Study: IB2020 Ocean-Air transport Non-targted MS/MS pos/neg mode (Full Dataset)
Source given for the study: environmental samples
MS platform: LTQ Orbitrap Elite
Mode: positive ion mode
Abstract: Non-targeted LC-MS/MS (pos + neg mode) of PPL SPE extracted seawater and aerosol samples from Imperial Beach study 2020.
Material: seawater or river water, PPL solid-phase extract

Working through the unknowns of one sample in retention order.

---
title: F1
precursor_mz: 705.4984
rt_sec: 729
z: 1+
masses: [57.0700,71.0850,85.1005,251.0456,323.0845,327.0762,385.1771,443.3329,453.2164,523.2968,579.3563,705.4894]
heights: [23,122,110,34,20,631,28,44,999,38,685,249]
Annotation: Tentative composition C45H70O4P+.
Candidates for C45H69O4P [M+H]+, with the chance of each: tris(2-nonylphenyl) phosphate, CCCCCCCCCc1ccccc1OP(=O)(Oc1ccccc1CCCCCCCCC)Oc1ccccc1CCCCCCCCC: 0.09; tris[2-(7-methyloctyl)phenyl] phosphate, CC(C)CCCCCCc1ccccc1OP(=O)(Oc1ccccc1CCCCCCC(C)C)Oc1ccccc1CCCCCCC(C)C: 0.07; tris(4-nonylphenyl) phosphate, CCCCCCCCCc1ccc(OP(=O)(Oc2ccc(CCCCCCCCC)cc2)Oc2ccc(CCCCCCCCC)cc2)cc1: 0.07; CCCCCCC(C)(C)c1ccc(OP(=O)(Oc2ccc(C(C)(C)CCCCCC)cc2)Oc2ccc(C(C)(C)CCCCCC)cc2)cc1 (in silico): 0.04; not listed: 0.73

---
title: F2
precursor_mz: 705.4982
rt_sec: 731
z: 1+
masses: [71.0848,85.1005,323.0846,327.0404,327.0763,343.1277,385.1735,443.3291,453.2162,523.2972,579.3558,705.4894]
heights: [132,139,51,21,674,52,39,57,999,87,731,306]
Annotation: Tentative composition C45H70O4P+.
Candidates for C45H69O4P [M+H]+, with the chance of each: tris(2-nonylphenyl) phosphate, CCCCCCCCCc1ccccc1OP(=O)(Oc1ccccc1CCCCCCCCC)Oc1ccccc1CCCCCCCCC: 0.09; tris[2-(7-methyloctyl)phenyl] phosphate, CC(C)CCCCCCc1ccccc1OP(=O)(Oc1ccccc1CCCCCCC(C)C)Oc1ccccc1CCCCCCC(C)C: 0.07; tris(4-nonylphenyl) phosphate, CCCCCCCCCc1ccc(OP(=O)(Oc2ccc(CCCCCCCCC)cc2)Oc2ccc(CCCCCCCCC)cc2)cc1: 0.07; CCCCCCC(C)(C)c1ccc(OP(=O)(Oc2ccc(C(C)(C)CCCCCC)cc2)Oc2ccc(C(C)(C)CCCCCC)cc2)cc1 (in silico): 0.04; not listed: 0.73

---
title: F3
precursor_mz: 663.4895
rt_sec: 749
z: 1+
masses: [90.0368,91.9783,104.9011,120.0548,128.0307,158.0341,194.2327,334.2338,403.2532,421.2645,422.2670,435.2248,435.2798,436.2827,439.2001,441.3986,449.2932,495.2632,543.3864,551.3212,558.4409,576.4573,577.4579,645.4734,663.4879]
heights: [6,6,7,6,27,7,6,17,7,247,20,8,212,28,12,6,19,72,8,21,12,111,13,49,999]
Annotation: Peaks explained: 435.2798 C22H40N2NaO5+, 421.2645 C21H38N2NaO5+, 128.0307 C3H7NNaO3+. Tentatively Topostin D (D640), CCCCCCCCCCCCCC(CC(=O)NCC(=O)NC(CO)C(=O)O)OC(=O)CCCCCCCCCCCC(C)C or a related isomer (C36H68N2O7, [M+Na]+). Likely class: Carboxylic acids and derivatives.
Candidates for C36H68N2O7 [M+Na]+, with the chance of each: CC(C)CCCCCCCCCCCC(=O)OC(CCCCCCCCCCC(C)C)CC(=O)NCC(=O)NC(CO)C(=O)O: 0.30; Topostin D (D640), CCCCCCCCCCCCCC(CC(=O)NCC(=O)NC(CO)C(=O)O)OC(=O)CCCCCCCCCCCC(C)C: 0.07; NAGlySer 15:0/16:0, CCCCCCCCCCCCCCC(=O)OC(CCCCCCCC)CCCCCCC(=O)NCC(=O)NC(CO)C(=O)O: 0.05; CC(C)CCCCCCCCCCCC(CC(=O)NCC(=O)NC(CO)C(=O)O)OC(=O)CCCCCCCCCCC(C)C (in silico): 0.04; not listed: 0.54

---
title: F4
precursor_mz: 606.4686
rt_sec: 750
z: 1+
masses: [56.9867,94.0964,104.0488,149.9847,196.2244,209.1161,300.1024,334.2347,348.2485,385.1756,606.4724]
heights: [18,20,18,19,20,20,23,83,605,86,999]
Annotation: Tentative formulas, best first: C36H64NO6+ 0.21.

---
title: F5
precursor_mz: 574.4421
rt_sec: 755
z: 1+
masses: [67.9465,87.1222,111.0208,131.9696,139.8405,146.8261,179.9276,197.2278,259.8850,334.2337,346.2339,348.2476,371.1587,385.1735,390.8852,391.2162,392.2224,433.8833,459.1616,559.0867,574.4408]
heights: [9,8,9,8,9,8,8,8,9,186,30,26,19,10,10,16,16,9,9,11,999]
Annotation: Tentative composition C33H61NNaO5+. A better scan would help confirm this.

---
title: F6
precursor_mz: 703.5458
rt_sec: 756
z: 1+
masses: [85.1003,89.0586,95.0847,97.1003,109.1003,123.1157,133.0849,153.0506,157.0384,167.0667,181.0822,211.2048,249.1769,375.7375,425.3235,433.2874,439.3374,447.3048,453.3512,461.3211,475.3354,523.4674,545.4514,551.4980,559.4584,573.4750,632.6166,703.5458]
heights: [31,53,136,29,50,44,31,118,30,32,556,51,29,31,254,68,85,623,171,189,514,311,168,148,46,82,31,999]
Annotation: Tentative composition C41H76NaO7+.

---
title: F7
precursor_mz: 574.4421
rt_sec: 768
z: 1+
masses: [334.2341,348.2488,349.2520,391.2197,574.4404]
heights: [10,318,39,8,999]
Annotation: Tentatively CCCCC=CCCCCCCCC(=O)OC(CCCCCCCC)CCCCCCCC(=O)NCC(=O)O or a related isomer (C33H61NO5, [M+Na]+). Likely class: Carboxylic acids and derivatives.
Candidates for C33H61NO5 [M+Na]+, with the chance of each: CCCCC=CCCCCCCCC(=O)OC(CCCCCCCC)CCCCCCCC(=O)NCC(=O)O: 0.20; CC(C)CCCCCCC=CCCC(=O)OC(CCCCCCCCCCCC(C)C)CC(=O)NCC(=O)O (in silico): 0.08; not listed: 0.72

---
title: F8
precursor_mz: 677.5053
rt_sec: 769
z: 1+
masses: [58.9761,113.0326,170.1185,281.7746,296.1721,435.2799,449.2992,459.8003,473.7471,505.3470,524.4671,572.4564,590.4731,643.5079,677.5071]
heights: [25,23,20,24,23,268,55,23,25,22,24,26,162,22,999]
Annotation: C37H70N2NaO7+; most likely C37H70N2O7 as [M+Na]+. No structure assigned. A better scan would help confirm this.
Candidates for C37H70N2O7 [M+Na]+, with the chance of each: CC(C)CCCCCCCCCCCC(=O)OC(CCCCCCCCCCCC(C)C)CC(=O)NCC(=O)NC(CO)C(=O)O: 0.43; NAGlySer 15:0/17:0, CCCCCCCCCCCCCCC(=O)OC(CCCCCCCC)CCCCCCCC(=O)NCC(=O)NC(CO)C(=O)O: 0.06; CCCC(C)CCCCCCCCCC(CC(=O)NCC(=O)NC(CO)C(=O)O)OC(=O)CCCCCCCCCCCC(C)C: 0.04; not listed: 0.47

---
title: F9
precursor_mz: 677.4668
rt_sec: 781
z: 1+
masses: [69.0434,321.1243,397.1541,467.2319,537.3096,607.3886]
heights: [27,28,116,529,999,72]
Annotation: Assigned ions: 537.3096 C33H46O4P+, 467.2319 C28H36O4P+. Tentative composition C43H66O4P+.
Candidates for C43H65O4P [M+H]+, with the chance of each: CCC(C)(C)c1ccc(OP(=O)(Oc2ccc(C(C)(C)CC)cc2C(C)(C)CC)Oc2ccc(C(C)(C)CC)cc2C(C)(C)CC)cc1 (in silico): 0.17; not listed: 0.83

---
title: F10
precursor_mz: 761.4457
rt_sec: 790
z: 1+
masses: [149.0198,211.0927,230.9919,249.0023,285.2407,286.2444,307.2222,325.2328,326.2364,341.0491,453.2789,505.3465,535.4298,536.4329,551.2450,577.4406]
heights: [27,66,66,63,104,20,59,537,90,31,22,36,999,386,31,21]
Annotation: A weak lead: SQDG 28:0, C37H70O12S, [M+Na]+.

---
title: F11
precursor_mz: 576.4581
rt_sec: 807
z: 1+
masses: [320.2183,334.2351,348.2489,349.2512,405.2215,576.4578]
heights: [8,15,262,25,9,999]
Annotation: C33H63NNaO5+; most likely C33H63NO5 as [M+Na]+. No structure assigned. Likely class: Carboxylic acids and derivatives.
Candidates for C33H63NO5 [M+Na]+, with the chance of each: CC(C)CCCCCCCCCCCC(CC(=O)NCC(=O)O)OC(=O)CCCCCCCCCCC(C)C: 0.19; 2-(9-tetradecanoyloxyheptadecanoylamino)acetic acid, CCCCCCCCCCCCCC(=O)OC(CCCCCCCC)CCCCCCCC(=O)NCC(=O)O: 0.09; CCCCCCCCCCCCCC(=O)OC(CCCCCCCCCCCC(C)C)CC(=O)NCC(=O)O: 0.04; not listed: 0.68

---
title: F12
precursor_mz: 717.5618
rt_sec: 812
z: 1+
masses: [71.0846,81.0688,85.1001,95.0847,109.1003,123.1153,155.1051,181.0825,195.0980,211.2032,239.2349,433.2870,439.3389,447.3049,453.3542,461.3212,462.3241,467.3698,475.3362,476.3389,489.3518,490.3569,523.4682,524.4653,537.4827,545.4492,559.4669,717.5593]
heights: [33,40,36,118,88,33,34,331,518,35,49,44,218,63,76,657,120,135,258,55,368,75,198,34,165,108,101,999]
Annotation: Small ions: 109.1003 C8H13+, 95.0847 C7H11+, 71.0846 C5H11+.

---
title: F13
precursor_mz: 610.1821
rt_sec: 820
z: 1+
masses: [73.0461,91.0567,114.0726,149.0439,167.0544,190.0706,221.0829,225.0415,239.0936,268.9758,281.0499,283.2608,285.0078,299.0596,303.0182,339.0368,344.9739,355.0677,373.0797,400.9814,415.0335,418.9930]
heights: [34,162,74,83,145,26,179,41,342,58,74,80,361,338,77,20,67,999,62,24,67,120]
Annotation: Reads as siloxane background ion.

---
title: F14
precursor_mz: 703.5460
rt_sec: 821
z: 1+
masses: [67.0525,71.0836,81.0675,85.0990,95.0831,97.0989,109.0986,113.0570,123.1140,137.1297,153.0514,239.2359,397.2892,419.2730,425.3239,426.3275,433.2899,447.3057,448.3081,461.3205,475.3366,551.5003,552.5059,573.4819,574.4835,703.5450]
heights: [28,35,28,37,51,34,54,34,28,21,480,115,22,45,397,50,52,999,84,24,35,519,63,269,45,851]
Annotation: Fragment formulas: 551.5003 C35H67O4+, 447.3057 C25H44NaO5+, 153.0514 C6H10NaO3+. Tentative composition C41H76NaO7+.

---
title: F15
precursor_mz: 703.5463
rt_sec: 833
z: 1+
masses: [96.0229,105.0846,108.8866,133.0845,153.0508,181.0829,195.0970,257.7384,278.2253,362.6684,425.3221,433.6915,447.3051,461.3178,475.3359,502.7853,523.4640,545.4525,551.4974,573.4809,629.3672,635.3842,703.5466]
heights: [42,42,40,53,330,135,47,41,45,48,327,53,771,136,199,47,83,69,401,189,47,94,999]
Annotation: Assigned ions: 551.4974 C33H68NaO4+, 447.3051 C25H44NaO5+. Tentative composition C41H76NaO7+.

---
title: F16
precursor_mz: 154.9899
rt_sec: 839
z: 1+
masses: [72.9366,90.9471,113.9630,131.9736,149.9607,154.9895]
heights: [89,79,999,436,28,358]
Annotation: Reads as inorganic or metal-containing ion.

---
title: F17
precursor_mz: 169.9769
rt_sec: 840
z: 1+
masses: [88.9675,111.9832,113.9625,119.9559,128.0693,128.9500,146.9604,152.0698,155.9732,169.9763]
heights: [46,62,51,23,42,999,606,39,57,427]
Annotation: Reads as inorganic or metal-containing ion.

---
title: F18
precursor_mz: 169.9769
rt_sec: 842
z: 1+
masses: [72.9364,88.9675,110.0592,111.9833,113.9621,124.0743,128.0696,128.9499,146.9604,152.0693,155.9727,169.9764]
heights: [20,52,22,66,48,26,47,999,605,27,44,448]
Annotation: Reads as inorganic or metal-containing ion.

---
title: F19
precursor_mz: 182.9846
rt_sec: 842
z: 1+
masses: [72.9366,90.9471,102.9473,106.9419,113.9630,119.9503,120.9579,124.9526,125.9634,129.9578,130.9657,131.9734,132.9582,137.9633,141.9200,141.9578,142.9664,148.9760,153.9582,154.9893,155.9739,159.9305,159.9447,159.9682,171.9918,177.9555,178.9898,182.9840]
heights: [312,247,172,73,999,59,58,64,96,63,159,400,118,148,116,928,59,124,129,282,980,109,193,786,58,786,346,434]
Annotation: Reads as inorganic or metal-containing ion.
